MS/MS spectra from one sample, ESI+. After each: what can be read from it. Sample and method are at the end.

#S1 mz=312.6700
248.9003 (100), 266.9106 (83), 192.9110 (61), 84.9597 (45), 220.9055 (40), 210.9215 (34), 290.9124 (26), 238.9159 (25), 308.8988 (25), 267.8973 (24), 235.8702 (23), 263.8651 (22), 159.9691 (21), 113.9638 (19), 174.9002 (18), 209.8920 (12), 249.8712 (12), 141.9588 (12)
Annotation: Reads as inorganic or metal-containing ion. Confidence 0.65. Elutes at 469 s.

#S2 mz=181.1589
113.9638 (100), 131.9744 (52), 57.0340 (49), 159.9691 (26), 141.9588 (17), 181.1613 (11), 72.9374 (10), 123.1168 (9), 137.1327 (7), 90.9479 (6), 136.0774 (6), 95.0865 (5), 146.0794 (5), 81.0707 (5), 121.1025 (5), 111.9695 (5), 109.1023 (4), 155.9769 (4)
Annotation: Composition C12H21O+; not identified further. This scan alone may not settle the call. Much of the strong signal is not assigned to this ion. Elutes at 266 s.

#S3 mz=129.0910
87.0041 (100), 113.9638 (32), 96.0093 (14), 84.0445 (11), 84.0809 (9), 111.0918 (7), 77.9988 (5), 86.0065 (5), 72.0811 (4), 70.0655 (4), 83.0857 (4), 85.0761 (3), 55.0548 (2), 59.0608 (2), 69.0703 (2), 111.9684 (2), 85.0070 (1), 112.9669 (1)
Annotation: Ion formula probably C7H13O2+. Much of the strong signal is not assigned to this ion. Elutes at 330 s.

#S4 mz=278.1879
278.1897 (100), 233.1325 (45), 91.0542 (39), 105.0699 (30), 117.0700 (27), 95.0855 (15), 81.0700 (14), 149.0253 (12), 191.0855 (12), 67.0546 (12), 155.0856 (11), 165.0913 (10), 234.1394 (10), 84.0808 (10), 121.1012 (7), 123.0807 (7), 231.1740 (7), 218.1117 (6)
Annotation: Low-mass fragments fit 155.0856 C12H11+, 123.0807 C8H11O+, 121.1012 C9H13+, 117.0700 C9H9+, 105.0699 C8H9+, 95.0855 C7H11+, 91.0542 C7H7+, 84.0808 C5H10N+, 81.0700 C6H9+, 67.0546 C5H7+. No confident formula. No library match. Elutes at 241 s.

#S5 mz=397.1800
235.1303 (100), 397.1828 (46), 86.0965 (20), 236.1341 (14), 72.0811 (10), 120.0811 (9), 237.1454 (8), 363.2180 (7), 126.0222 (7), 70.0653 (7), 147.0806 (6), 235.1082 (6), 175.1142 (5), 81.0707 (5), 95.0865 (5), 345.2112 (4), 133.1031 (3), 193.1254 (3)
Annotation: Low-mass fragments fit 120.0811 C8H10N+, 86.0965 C5H12N+, 72.0811 C4H10N+, 70.0653 C4H8N+. No confident formula. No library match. Elutes at 189 s.

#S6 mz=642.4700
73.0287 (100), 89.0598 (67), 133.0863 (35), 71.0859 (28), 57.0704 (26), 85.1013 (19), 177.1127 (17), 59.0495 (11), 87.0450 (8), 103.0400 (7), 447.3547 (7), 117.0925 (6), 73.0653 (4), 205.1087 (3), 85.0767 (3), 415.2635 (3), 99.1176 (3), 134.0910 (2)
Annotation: Low-mass fragments fit 133.0863 C6H13O3+, 103.0400 C4H7O3+, 89.0598 C4H9O2+, 87.0450 C4H7O2+, 85.1013 C6H13+, 73.0287 C3H5O2+, 71.0859 C5H11+, 59.0495 C3H7O+, 57.0704 C4H9+. No confident formula. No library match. Elutes at 342 s.

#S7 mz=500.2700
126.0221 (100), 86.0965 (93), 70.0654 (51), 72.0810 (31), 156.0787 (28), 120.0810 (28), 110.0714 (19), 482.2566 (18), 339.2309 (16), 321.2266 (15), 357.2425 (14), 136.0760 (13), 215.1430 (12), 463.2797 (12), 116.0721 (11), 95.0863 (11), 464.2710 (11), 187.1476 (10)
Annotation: Ion formula probably C25H42NO7S+. Confidence 0.59. Elutes at 184 s.
Fragment ions: 70.0654 C4H8N+; 72.0810 C4H10N+; 86.0965 C5H12N+; 95.0863 C7H11+; 120.0810 C8H10N+; 126.0221 C2H8NO3S+; 136.0760 C8H10NO+; 187.1476 C14H19+; 215.1430 C15H19O+; 339.2309 C23H31O2+; 357.2425 C23H33O3+; 482.2566 C25H40NO6S+ loss of H2O

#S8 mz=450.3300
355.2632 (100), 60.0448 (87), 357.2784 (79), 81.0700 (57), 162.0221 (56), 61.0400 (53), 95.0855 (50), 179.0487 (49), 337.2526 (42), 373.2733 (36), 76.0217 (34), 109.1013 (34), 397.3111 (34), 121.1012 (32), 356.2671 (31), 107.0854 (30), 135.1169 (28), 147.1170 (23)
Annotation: Low-mass fragments fit 147.1170 C11H15+, 135.1169 C10H15+, 121.1012 C9H13+, 109.1013 C8H13+, 107.0854 C8H11+, 95.0855 C7H11+, 81.0700 C6H9+, 60.0448 C2H6NO+. No confident formula. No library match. Elutes at 305 s.

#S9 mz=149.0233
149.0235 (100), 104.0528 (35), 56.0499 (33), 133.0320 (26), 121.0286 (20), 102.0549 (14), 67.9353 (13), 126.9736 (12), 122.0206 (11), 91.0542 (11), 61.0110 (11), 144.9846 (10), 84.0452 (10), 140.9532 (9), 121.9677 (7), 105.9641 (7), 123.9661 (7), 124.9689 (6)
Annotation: Ion formula probably C8H5O3+. May be an in-source fragment. Much of the strong signal is not assigned to this ion. Elutes at 269 s.

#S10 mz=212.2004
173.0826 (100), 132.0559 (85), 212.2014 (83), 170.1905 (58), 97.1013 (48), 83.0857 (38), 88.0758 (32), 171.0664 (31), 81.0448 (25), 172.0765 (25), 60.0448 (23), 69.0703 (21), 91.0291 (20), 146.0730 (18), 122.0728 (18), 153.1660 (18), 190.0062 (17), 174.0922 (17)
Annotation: Ion formula probably C13H26NO+. Much of the strong signal is not assigned to this ion. Elutes at 461 s.

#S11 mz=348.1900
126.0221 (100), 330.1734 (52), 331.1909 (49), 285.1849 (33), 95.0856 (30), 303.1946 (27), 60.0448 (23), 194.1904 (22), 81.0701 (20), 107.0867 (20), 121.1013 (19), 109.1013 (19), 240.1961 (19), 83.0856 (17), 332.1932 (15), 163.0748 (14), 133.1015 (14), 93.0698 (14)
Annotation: Low-mass fragments fit 133.1015 C10H13+, 121.1013 C9H13+, 109.1013 C8H13+, 95.0856 C7H11+, 93.0698 C7H9+, 83.0856 C6H11+, 81.0701 C6H9+, 60.0448 C2H6NO+. No confident formula. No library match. Elutes at 220 s.

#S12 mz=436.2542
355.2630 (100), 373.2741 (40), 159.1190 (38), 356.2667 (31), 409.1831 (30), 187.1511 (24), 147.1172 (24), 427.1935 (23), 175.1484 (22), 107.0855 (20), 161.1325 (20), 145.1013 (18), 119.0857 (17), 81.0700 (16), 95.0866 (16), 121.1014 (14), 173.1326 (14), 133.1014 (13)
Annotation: Low-mass fragments fit 173.1326 C13H17+, 161.1325 C12H17+, 147.1172 C11H15+, 145.1013 C11H13+, 133.1014 C10H13+, 121.1014 C9H13+, 119.0857 C9H11+, 107.0855 C8H11+, 81.0700 C6H9+. No confident formula. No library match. Elutes at 261 s.

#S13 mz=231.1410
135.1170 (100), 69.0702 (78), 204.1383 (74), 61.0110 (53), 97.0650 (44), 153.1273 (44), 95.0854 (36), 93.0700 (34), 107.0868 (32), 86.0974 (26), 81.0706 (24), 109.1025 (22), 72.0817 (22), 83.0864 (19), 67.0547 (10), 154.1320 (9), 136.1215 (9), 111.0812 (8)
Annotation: Low-mass fragments fit 111.0812 C7H11O+, 97.0650 C6H9O+, 95.0854 C7H11+, 83.0864 C6H11+, 81.0706 C6H9+, 69.0702 C5H9+, 67.0547 C5H7+. No confident formula. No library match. Elutes at 217 s.

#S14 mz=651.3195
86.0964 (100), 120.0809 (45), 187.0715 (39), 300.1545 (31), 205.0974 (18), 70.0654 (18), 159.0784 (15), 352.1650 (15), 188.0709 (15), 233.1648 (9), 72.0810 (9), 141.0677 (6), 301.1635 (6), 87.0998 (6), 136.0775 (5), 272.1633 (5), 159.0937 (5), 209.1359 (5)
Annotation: Low-mass fragments fit 120.0809 C8H10N+, 86.0964 C5H12N+, 72.0810 C4H10N+, 70.0654 C4H8N+. No confident formula. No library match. Elutes at 195 s.

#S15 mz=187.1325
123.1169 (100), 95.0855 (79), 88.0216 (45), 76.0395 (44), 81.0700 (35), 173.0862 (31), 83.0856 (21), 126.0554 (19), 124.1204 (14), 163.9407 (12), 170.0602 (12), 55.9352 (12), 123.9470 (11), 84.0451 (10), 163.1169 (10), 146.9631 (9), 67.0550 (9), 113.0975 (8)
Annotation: Ion C10H19O3+, likely [M+H]+ of C10H18O3; structure open. Confidence 0.74. Elutes at 197 s.
Chance of each structure for C10H18O3 [M+H]+: 0.27 Cyclobutyrol, CCC(C(=O)O)C1(O)CCCCC1; 0.05 3-hydroxy-6-pentyloxan-2-one, CCCCCC1CCC(O)C(=O)O1; 0.68 something else
Fragment ions: 67.0550 C5H7+; 81.0700 C6H9+; 83.0856 C6H11+; 95.0855 C7H11+ loss of C3H8O3; 123.1169 C9H15+ loss of CH2O2 + H2O

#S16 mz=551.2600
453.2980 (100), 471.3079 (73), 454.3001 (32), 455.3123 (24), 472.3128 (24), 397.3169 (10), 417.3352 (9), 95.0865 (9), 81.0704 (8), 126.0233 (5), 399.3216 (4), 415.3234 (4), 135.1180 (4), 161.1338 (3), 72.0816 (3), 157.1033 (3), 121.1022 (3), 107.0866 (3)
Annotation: Low-mass fragments fit 95.0865 C7H11+, 81.0704 C6H9+. No confident formula. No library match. Elutes at 273 s.

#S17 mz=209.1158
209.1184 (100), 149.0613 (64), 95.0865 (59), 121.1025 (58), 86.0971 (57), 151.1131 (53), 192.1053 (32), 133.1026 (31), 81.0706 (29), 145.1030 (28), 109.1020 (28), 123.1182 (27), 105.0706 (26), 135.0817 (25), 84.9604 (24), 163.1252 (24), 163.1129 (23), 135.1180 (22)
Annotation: Low-mass fragments fit 109.1020 C8H13+, 95.0865 C7H11+, 86.0971 C5H12N+, 81.0706 C6H9+. No confident formula. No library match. Elutes at 198 s.

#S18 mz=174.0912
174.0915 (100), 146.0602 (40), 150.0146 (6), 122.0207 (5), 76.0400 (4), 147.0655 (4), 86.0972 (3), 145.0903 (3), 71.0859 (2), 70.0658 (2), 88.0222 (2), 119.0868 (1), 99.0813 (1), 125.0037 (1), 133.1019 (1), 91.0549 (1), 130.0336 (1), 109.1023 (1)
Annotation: Ion C11H12NO+, likely [M+H]+ of C11H11NO; structure open. Confidence 0.81. Elutes at 205 s.
Fragment ions: 146.0602 C9H8NO+ loss of C2H4; 174.0915 C11H12NO+ precursor

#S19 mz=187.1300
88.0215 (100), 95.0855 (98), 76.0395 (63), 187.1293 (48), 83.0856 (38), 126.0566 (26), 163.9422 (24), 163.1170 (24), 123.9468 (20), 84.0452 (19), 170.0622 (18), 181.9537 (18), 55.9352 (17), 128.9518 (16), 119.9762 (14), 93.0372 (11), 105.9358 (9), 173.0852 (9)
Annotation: No confident formula. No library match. Elutes at 222 s.

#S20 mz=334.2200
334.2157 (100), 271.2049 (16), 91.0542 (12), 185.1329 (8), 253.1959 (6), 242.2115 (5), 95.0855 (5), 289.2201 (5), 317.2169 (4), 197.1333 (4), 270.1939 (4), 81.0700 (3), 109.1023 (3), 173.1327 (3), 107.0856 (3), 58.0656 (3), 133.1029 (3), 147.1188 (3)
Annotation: Low-mass fragments fit 173.1327 C13H17+, 107.0856 C8H11+, 95.0855 C7H11+, 91.0542 C7H7+, 81.0700 C6H9+, 58.0656 C3H8N+. Ranked ion formulas (unconfirmed): C20H32NOS+ 0.22. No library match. Elutes at 230 s.

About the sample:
Organism: Mus musculus
Mass spectrometer: Q Exactive
Health: obstructive sleep apnea model
Time: age 10.5 weeks
Medium: high-fat diet
Treatment: intermittent hypoxia and hypercapnia
Genotype: Ldlr knockout
Material: feces
Method: RPLC positive mode Q Exactive
Data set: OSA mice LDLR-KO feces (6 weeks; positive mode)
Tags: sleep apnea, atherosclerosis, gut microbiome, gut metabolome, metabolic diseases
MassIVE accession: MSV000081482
